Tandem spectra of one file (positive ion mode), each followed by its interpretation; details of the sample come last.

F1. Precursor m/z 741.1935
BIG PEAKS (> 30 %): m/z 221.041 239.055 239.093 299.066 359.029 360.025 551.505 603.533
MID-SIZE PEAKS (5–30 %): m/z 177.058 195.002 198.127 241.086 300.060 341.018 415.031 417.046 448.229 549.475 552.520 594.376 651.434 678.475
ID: Likely siloxane background ion. This scan alone may not settle the call. Confidence 0.93. Retention time: 10.0 min.

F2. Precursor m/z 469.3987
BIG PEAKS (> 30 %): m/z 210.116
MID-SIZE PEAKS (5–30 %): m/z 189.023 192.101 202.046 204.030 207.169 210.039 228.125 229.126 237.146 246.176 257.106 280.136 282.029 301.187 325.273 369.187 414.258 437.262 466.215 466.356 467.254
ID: Best ion formula, uncertain: C27H53N2O4+. Another ion of the same compound would help confirm this. Retention time: 9.3 min.

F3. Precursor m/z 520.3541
BIG PEAKS (> 30 %): m/z 251.047 [C12H12O4P+] 377.189 [C21H30O4P+ (C9H21N lost)]
MID-SIZE PEAKS (5–30 %): m/z 179.055 180.056 184.088 189.124 205.042 205.141 212.972 217.049 217.968 224.063 250.875 252.057 253.053 268.010 299.057 356.115 378.183 [C20H29NO4P+ (C10H22 lost)] 406.060 517.460 518.185
ID: Ion C30H51NO4P+, likely [M+NH4]+ of C30H47O4P; structure open. Class: Organic phosphoric acids and derivatives. Confidence 0.73. Retention time: 9.4 min.
Possible structures for C30H47O4P [M+NH4]+ (probability): 0.38 bis(4-nonylphenyl) hydrogen phosphate, CCCCCCCCCc1ccc(OP(=O)(O)Oc2ccc(CCCCCCCCC)cc2)cc1; 0.06 bis(2-nonylphenyl) hydrogen phosphate, CCCCCCCCCc1ccccc1OP(=O)(O)Oc1ccccc1CCCCCCCCC; 0.56 none of these

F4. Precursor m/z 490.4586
BIG PEAKS (> 30 %): m/z 284.294 [C18H38NO+] 364.357 [C24H46NO+ (C8H14O lost)] 420.417
MID-SIZE PEAKS (5–30 %): m/z 182.192 252.231 [C16H30NO+] 282.279 [C18H36NO+] 285.297 365.357 421.424 490.463 [C32H60NO2+ (precursor)]
SMALL PEAKS (≤ 5 %): m/z 189.094 189.168 199.146 253.234 265.253 266.252 336.809 366.361 397.307 422.427 488.379
ID: Best ion formula, uncertain: C32H60NO2+. This scan alone may not settle the call. Confidence 0.70. Retention time: 10.2 min.

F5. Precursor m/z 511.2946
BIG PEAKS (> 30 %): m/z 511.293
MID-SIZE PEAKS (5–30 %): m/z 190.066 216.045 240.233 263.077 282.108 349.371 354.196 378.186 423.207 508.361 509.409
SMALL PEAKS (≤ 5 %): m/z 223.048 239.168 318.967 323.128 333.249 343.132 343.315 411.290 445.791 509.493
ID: Best ion formula, uncertain: C29H45NaO4P+. Another ion of the same compound would help confirm this. Retention time: 9.5 min.

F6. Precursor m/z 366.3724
BIG PEAKS (> 30 %): m/z 284.294 [C18H38NO+ (C6H10 lost)]
MID-SIZE PEAKS (5–30 %): m/z 285.298 366.375 [C24H48NO+ (precursor)]
SMALL PEAKS (≤ 5 %): m/z 167.995 168.076 182.153 199.968 223.151 227.173 241.220 247.244 285.963 286.182 349.271
ID: Ion C24H48NO+, likely [M+H]+ of C24H47NO; structure open. This scan alone may not settle the call. Confidence 0.84. Retention time: 10.1 min.
Possible structures for C24H47NO [M+H]+ (probability): 0.23 N-cyclohexyloctadecanamide, CCCCCCCCCCCCCCCCCC(=O)NC1CCCCC1; 0.77 none of these

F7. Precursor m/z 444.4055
BIG PEAKS (> 30 %): m/z 185.117 [C10H17O3+] 203.128 [C10H19O4+]
MID-SIZE PEAKS (5–30 %): m/z 186.112 [C9H16NO3+] 189.069 189.190 191.178 195.072 204.131 215.180 [C16H23+] 221.108 237.140 240.084 257.221 287.107 287.138 321.317 327.076 350.297 359.135 442.340
SMALL PEAKS (≤ 5 %): m/z 329.174 426.406
ID: Tentatively bis (2ethylhexyl) sebacate, CCCCC(CC)COC(=O)CCCCCCCCC(=O)OCC(CC)CCCC or a related isomer (C26H50O4, [M+NH4]+). Class: Fatty Acyls. Confidence 0.63. Retention time: 10.1 min.
Possible structures for C26H50O4 [M+NH4]+ (probability): 0.30 Dioctyl sebacate, CCCCCCCCOC(=O)CCCCCCCCC(=O)OCCCCCCCC; 0.04 bis (2ethylhexyl) sebacate, CCCCC(CC)COC(=O)CCCCCCCCC(=O)OCC(CC)CCCC; 0.66 none of these

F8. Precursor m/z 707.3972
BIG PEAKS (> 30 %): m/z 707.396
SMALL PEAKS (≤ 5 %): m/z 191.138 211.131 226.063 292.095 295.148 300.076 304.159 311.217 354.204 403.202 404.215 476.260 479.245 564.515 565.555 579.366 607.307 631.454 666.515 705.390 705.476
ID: Best ion formula, uncertain: C36H60NaO12+. Another ion of the same compound would help confirm this. Retention time: 9.5 min.

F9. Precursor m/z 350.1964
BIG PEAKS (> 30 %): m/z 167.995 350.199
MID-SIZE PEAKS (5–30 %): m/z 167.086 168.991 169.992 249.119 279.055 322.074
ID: Best ion formula, uncertain: C20H32NS2+. This scan alone may not settle the call. Retention time: 10.0 min.

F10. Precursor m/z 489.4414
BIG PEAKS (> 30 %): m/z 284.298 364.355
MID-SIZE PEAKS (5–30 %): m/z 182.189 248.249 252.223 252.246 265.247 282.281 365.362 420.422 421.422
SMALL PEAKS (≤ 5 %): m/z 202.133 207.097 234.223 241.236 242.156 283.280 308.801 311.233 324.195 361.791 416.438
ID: Best ion formula, uncertain: C31H57N2O2+. This scan alone may not settle the call. Retention time: 10.1 min.

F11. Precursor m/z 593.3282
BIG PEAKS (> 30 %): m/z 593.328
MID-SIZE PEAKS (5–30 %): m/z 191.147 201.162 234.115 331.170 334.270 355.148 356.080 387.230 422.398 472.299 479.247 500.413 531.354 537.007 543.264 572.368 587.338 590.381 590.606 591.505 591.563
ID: Best ion formula, uncertain: C30H50NaO10+. Another ion of the same compound would help confirm this. Some main peaks are unassigned, so the spectrum may be mixed. Retention time: 9.2 min.

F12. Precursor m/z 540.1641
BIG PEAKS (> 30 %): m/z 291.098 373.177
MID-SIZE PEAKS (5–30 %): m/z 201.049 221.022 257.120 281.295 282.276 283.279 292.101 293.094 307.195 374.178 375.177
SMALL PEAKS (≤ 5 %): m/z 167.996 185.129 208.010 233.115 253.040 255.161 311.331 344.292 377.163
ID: Candidate ion formulas, none certain: C23H30N3O10S+ (score 0.22, explains 81%). Retention time: 10.1 min.

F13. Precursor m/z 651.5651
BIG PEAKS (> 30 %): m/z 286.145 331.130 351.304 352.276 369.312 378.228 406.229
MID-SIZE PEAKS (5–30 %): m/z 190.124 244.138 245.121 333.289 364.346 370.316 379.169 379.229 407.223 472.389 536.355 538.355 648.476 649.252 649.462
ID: Best ion formula, uncertain: C39H75N2O5+. This scan alone may not settle the call. Retention time: 10.2 min.

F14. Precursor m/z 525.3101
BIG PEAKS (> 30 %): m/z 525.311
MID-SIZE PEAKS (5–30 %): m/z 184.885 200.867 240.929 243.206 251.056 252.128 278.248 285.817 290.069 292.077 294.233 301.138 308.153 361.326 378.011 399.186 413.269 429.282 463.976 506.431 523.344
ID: Best ion formula, uncertain: C30H47NaO4P+. Another ion of the same compound would help confirm this. Retention time: 9.4 min.

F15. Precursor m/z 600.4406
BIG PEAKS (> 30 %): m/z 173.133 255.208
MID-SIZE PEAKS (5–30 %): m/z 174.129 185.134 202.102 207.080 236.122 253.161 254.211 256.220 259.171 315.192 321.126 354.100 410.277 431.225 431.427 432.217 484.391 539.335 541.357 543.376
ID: Best ion formula, uncertain: C40H58NO3+. Retention time: 10.1 min.

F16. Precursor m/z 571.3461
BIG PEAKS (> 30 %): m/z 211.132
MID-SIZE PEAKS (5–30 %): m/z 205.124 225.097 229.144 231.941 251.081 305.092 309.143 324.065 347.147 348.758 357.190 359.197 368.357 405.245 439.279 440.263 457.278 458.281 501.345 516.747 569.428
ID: Best ion formula, uncertain: C30H51O10+. This scan alone may not settle the call. Retention time: 9.2 min.

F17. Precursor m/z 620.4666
BIG PEAKS (> 30 %): m/z 257.226 [C19H29+] 258.234 [C19H30+•] 303.233 304.235
MID-SIZE PEAKS (5–30 %): m/z 175.146 193.122 [C12H17O2+] 201.163 [C15H21+] 205.118 207.135 207.156 219.136 247.221 285.219 334.183 409.320 617.429
SMALL PEAKS (≤ 5 %): m/z 173.132 [C13H17+] 209.154 [C13H21O2+] 213.005 233.184 249.007 562.323
ID: Best ion formula, uncertain: C40H62NO4+. This scan alone may not settle the call. Confidence 0.82. Retention time: 10.1 min.

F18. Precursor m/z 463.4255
BIG PEAKS (> 30 %): m/z 256.264 [C16H34NO+] 338.342 [C22H44NO+ (C7H11NO lost)]
MID-SIZE PEAKS (5–30 %): m/z 257.267 339.348
SMALL PEAKS (≤ 5 %): m/z 461.366
ID: Best ion formula, uncertain: C29H55N2O2+. Confidence 0.85. Retention time: 10.1 min.
Possible structures for C29H54N2O2 [M+H]+ (probability): 0.31 N-cyclohexyl-N-(cyclohexylcarbamoyl)hexadecanamide, CCCCCCCCCCCCCCCC(=O)N(C(=O)NC1CCCCC1)C1CCCCC1; 0.69 none of these

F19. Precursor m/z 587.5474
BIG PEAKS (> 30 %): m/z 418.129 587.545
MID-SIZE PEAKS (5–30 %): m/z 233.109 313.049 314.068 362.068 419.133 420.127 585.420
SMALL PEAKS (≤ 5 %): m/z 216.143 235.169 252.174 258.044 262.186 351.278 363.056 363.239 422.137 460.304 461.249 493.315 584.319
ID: Best ion formula, uncertain: C36H72N2NaO2+. Another ion of the same compound would help confirm this. Retention time: 9.5 min.

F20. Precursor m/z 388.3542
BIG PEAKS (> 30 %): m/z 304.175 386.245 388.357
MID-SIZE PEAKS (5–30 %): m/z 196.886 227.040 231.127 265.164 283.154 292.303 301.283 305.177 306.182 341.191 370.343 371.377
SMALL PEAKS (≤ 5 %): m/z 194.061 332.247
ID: The ion is C24H47NNaO+. Another ion of the same compound would help confirm this. Some main peaks are unassigned, so the spectrum may be mixed. Retention time: 9.7 min.

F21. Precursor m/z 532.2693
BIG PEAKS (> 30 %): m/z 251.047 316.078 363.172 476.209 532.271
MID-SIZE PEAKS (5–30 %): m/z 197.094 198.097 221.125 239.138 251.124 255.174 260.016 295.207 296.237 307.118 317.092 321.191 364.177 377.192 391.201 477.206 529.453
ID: Candidate ion formulas, none certain: C27H43NNaO6S+ (score 0.10, explains 86%). Retention time: 9.9 min.

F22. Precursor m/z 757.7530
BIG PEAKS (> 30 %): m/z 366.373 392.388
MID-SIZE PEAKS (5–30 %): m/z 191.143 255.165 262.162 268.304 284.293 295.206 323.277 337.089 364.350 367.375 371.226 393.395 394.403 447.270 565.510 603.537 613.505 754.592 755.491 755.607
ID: Candidate ion formulas, none certain: C50H97N2O2+ (score 0.27, explains 48%). Retention time: 9.7 min.

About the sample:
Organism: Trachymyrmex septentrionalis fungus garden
Instrument: maXis
Material: fungus garden
Extract: dichloromethane/methanol
Method: C18 reversed phase, ESI, maXis Q-TOF
Dataset: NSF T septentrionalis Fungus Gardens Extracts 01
